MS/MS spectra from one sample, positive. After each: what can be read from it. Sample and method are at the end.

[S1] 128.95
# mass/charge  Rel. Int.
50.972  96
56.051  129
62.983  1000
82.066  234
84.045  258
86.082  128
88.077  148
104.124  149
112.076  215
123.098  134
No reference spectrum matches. Formula: undetermined. tR 878 s.

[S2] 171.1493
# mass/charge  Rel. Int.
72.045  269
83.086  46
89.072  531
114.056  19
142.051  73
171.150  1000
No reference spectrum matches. Formula: undetermined. By mass alone: 89.072 C3H9N2O+, 83.086 C6H11+. tR 880 s.

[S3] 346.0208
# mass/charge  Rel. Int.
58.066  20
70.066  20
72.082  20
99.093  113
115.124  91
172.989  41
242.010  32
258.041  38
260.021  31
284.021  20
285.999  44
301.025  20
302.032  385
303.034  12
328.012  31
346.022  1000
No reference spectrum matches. Formula: undetermined. By mass alone: 115.124 C6H15N2+, 99.093 C5H11N2+. tR 881 s.

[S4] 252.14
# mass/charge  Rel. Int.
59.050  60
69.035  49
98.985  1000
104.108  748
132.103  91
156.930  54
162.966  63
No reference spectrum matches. Formula: undetermined. By mass alone: 132.103 C6H14NO2+, 104.108 C5H14NO+. tR 882 s.

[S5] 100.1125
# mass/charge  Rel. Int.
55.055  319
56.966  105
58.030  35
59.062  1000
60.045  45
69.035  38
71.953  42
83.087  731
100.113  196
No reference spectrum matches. Formula: undetermined. By mass alone: 83.087 C6H11+. tR 883 s.

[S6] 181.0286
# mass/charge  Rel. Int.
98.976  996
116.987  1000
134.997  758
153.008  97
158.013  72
Reads as inorganic or metal-containing ion. Estimated probability 0.80. tR 885 s.

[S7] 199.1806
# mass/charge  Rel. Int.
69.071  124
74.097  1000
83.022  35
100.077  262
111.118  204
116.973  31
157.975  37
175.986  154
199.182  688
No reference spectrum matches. Formula: undetermined. By mass alone: 111.118 C8H15+, 100.077 C5H10NO+. tR 885 s.

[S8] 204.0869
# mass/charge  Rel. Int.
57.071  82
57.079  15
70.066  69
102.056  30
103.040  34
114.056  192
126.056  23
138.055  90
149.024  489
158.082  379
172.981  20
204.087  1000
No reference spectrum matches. Formula: undetermined. By mass alone: 158.082 C7H12NO3+, 138.055 C7H8NO2+, 114.056 C5H8NO2+, 103.040 C4H7O3+, 102.056 C4H8NO2+, 70.066 C4H8N+. tR 887 s.

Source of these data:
Organism: Pseudomonas_sp
Acquired on: Q Exactive
Preparation in this study: Spent medium analysed by LC-MS/MS on a Q Exactive in positive mode.
Material: spent medium
Strain: URHB0015
Treatment: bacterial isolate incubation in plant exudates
Method: Q Exactive, positive mode, LC-MS/MS
Study: Avena isolates exudates uptake
MassIVE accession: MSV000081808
